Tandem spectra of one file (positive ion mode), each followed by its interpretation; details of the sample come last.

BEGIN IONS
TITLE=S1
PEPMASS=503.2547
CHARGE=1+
107.0491 32 C7H7O+
138.0913 36 C8H12NO+
154.0861 9 C8H12NO2+
200.1071 4 C13H14NO+
254.1171 7 C16H16NO2+
260.1280 8 C15H18NO3+
272.1277 100 C16H18NO3+
366.1692 39 C22H24NO4+ loss of C8H11NO
397.2122 4 C23H29N2O4+ loss of C7H6O
503.2538 13 C30H35N2O5+ precursor
END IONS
Tentative composition C30H35N2O5+. RT = 5.1 min

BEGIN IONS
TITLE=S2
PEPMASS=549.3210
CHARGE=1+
126.0219 43 C2H8NO3S+
145.1010 11 C11H13+
171.1167 10 C13H15+
197.1325 13 C15H17+
199.1479 10 C15H19+
307.2418 13
335.2364 10
478.2616 100 C26H40NO5S+ loss of H9NO3
496.2720 20 C26H42NO6S+ loss of 2 H2O + NH3
514.2817 11 C26H44NO7S+ loss of H2O + NH3
END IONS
[M+NH4]+ of C26H45NO8S; a weak lead is CC(CC(O)C(=O)NCCS(=O)(=O)O)C1CCC2C3C(O)CC4CC(O)CCC4(C)C3CC(O)C12C or something close to it. Likely class: Steroids and steroid derivatives. RT = 5.1 min.
Candidates for C26H45NO8S [M+NH4]+, with the chance of each: CC(CC(O)C(=O)NCCS(=O)(=O)O)C1CCC2C3C(O)CC4CC(O)CCC4(C)C3CC(O)C12C 0.25; CC(CC(O)C(=O)NCCS(=O)(=O)O)C1CC(O)C2C3C(O)CC4CC(O)CCC4(C)C3CCC12C 0.07; none of these 0.68

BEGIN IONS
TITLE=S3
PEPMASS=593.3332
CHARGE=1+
136.0756 13 C8H10NO+
164.0705 15 C9H10NO2+
211.1228 13 C14H15N2+
271.1435 11 C16H19N2O2+
285.1593 41 C17H21N2O2+
343.1647 61 C19H23N2O4+
344.1722 99 C19H24N2O4+•
468.2476 16 C26H34N3O5+ loss of C7H11NO
469.2570 10 C28H37O6+ loss of C5H8N4
593.3320 100 C33H45N4O6+ precursor
END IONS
Likely formula C33H44N4O6 ([M+H]+, ion C33H45N4O6+). RT = 5.1 min.
Candidates for C33H44N4O6 [M+H]+, with the chance of each: CCC1=C(C)C(CC2=NC(=Cc3[nH]c(CC4NC(=O)C(C)C4CC)c(C)c3CCC(=O)O)C(CCC(=O)O)=C2C)NC1=O (in silico) 0.17; none of these 0.83

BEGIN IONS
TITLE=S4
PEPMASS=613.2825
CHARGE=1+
126.0219 79 C2H8NO3S+
159.1166 15 C12H15+
209.1322 19
227.1429 15 C16H19O+
319.2414 17
337.2517 33
462.2664 100
480.2769 64
498.2876 38
516.2980 14 C26H46NO7S+ loss of H3NO3S
END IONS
The ion is C26H49N2O10S2+. RT = 5.1 min

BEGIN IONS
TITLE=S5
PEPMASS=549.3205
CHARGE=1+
126.0219 45 C2H8NO3S+
145.1011 10 C11H13+
159.1167 9 C12H15+
197.1322 11 C15H17+
199.1476 9 C15H19+
253.1947 10 C19H25+
307.2416 13
478.2616 100 C26H40NO5S+ loss of H9NO3
496.2719 22 C26H42NO6S+ loss of 2 H2O + NH3
514.2813 14 C26H44NO7S+ loss of H2O + NH3
END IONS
[M+NH4]+ of C26H45NO8S; a weak lead is CC(CC(O)C(=O)NCCS(=O)(=O)O)C1CCC2C3C(O)CC4CC(O)CCC4(C)C3CC(O)C12C or something close to it. RT = 5.2 min.
Candidates for C26H45NO8S [M+NH4]+, with the chance of each: CC(CC(O)C(=O)NCCS(=O)(=O)O)C1CCC2C3C(O)CC4CC(O)CCC4(C)C3CC(O)C12C 0.25; CC(CC(O)C(=O)NCCS(=O)(=O)O)C1CC(O)C2C3C(O)CC4CC(O)CCC4(C)C3CCC12C 0.07; none of these 0.68

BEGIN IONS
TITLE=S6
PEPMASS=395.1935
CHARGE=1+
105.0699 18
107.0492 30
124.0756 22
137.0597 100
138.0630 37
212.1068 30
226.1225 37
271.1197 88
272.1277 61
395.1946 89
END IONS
Formula candidates: C18H27N4O6+, score 0.10. Small ions: 124.0756 C7H10NO+, 107.0492 C7H7O+, 105.0699 C8H9+. RT = 5.2 min

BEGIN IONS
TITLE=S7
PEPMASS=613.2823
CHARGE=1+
126.0218 73 C2H8NO3S+
159.1167 13 C12H15+
209.1321 20
227.1429 16 C16H19O+
319.2414 19
337.2517 35
462.2663 100
480.2769 60
498.2874 36
516.2978 15 C26H46NO7S+ loss of H3NO3S
END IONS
The ion is C26H49N2O10S2+. RT = 5.2 min

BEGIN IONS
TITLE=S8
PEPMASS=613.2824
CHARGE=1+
126.0219 67 C2H8NO3S+
208.0636 13 C7H14NO4S+
209.1322 18
227.1429 16 C16H19O+
319.2412 18
337.2518 34
462.2665 100
480.2769 58
498.2874 39
516.2986 16 C26H46NO7S+ loss of H3NO3S
END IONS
The ion is C26H49N2O10S2+. Likely class: Steroids and steroid derivatives. RT = 5.3 min

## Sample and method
Organism or sample type: Mus musculus
Acquired on: Q Exactive
Study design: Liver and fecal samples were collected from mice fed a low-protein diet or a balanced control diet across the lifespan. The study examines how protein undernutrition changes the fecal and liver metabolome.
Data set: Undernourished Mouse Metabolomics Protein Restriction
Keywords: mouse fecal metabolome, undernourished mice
